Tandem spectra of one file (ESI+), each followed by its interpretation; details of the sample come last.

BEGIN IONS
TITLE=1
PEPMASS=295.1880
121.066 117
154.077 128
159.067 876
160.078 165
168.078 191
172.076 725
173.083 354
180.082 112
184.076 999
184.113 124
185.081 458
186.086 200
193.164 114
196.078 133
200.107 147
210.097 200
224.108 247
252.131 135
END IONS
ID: No formula scored well. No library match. It comes off at 376 s.

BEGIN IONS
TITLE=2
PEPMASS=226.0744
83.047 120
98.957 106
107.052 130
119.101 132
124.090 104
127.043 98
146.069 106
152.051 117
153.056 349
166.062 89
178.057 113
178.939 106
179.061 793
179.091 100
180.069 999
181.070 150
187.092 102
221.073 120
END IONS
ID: Tentative composition C7H16NO5S+. It comes off at 363 s.
Peaks: 180.069 = C6H14NO3S+ (CH2O2 lost) | 179.091 = C7H15O5+ (HNS lost) | 107.052 = C4H11OS+ (C3H5NO4 lost)

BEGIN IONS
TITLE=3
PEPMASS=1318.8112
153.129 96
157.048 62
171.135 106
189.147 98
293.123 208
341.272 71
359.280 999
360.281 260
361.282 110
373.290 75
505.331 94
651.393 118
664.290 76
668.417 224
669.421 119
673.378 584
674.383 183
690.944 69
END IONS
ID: Tentative composition C64H120NO26+. Another ion of the same compound would help confirm this. It comes off at 421 s.

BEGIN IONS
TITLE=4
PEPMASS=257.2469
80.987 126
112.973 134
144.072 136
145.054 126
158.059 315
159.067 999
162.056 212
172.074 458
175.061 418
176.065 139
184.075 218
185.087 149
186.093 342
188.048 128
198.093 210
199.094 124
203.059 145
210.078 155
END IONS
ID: No formula scored well. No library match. It comes off at 297 s.

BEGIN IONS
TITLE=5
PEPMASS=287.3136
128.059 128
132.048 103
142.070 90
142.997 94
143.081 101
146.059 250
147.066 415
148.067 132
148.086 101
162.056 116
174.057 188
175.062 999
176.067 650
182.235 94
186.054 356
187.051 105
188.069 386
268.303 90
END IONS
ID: No formula scored well. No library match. It comes off at 512 s.

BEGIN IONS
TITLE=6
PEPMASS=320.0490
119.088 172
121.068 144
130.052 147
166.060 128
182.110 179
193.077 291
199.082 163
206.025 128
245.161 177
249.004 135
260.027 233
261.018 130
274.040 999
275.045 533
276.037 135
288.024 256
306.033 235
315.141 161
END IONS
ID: Precursor loses CH4O to 288.024, C2H4O2 to 260.027. No formula scored well. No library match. It comes off at 236 s.

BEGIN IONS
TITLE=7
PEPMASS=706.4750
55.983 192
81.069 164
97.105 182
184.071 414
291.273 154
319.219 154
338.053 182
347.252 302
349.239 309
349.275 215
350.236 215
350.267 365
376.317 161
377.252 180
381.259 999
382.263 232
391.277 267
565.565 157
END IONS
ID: Fragments with one fitting formula: 81.069 C6H9+. No formula scored well. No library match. It comes off at 478 s.

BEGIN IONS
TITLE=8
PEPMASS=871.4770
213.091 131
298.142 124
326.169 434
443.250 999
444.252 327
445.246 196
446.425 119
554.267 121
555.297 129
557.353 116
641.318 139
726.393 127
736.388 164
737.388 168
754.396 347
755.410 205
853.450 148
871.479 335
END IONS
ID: No formula scored well. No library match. It comes off at 248 s.

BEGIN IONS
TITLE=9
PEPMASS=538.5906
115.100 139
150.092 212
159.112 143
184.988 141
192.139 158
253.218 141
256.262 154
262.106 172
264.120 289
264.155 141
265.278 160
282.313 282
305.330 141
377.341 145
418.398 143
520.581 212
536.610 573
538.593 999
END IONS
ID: Precursor loses H2O to 520.581. Fragments with one fitting formula: 150.092 C9H12NO+. No formula scored well. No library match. It comes off at 575 s.

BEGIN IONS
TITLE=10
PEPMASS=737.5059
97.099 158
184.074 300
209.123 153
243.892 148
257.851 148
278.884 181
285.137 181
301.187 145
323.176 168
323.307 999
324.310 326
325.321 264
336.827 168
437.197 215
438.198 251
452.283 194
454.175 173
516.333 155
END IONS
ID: No formula scored well. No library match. It comes off at 362 s.

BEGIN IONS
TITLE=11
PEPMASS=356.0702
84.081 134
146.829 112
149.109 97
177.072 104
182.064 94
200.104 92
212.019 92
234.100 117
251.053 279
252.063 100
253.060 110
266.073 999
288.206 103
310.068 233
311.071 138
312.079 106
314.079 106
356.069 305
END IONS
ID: Tentative composition C17H14N3O4S+. It comes off at 197 s.
Peaks: 356.069 = C17H14N3O4S+ precursor | 312.079 = C16H14N3O2S+ (CO2 lost) | 311.071 = C16H13N3O2S+• | 266.073 = C15H12N3S+ (C2H2O4 lost) | 253.060 = C14H9N2O3+ (C3H5NOS lost) | 251.053 = C16H11OS+ (CH3N3O3 lost)

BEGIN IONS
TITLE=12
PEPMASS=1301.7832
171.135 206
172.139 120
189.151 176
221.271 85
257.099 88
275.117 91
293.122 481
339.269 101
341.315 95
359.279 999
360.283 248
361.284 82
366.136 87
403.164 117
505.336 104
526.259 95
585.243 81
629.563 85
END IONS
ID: Likely formula C64H116O26 ([M+H]+, ion C64H117O26+). A better scan would help confirm this. It comes off at 421 s.
Peaks: 505.336 = C26H49O9+ | 359.279 = C20H39O5+ | 339.269 = C24H35O+ | 293.122 = C12H21O8+

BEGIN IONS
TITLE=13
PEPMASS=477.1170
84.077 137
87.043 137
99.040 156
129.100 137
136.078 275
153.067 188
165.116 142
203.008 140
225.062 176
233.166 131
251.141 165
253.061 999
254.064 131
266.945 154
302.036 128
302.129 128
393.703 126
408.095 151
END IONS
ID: Fragments with one fitting formula: 87.043 C4H7O2+. No formula scored well. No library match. It comes off at 243 s.

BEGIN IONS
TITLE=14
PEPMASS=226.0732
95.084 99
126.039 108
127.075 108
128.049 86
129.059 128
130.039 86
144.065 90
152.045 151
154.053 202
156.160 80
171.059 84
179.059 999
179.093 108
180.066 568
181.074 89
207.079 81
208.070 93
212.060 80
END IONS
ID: Precursor loses CH2O2 to 180.066. No formula scored well. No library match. It comes off at 309 s.

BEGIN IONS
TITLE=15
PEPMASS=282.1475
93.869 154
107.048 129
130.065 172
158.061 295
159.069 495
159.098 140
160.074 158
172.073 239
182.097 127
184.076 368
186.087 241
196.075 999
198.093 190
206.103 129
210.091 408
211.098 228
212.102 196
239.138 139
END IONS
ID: Formula candidates: C18H20NO2+ (52% of fragment height). If right, neutral C18H19NO2, [M+H]+. Assuming C18H20NO2+: assigned ions: 210.091 C14H12NO+, 196.075 C13H10NO+, 184.076 C12H10NO+, 182.097 C13H12N+, 130.065 C9H8N+, 107.048 C7H7O+. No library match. It comes off at 353 s.

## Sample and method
Species: Pseudomonas aeruginosa
MS platform: maXis
Study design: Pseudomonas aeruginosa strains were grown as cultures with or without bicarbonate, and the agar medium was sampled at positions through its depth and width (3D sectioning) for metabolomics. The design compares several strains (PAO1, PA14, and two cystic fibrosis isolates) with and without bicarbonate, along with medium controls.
Treatment: no bicarbonate (control)
Strain: PACF08
Data set: Bicarbonate and Pseudomonas 3D
Accession: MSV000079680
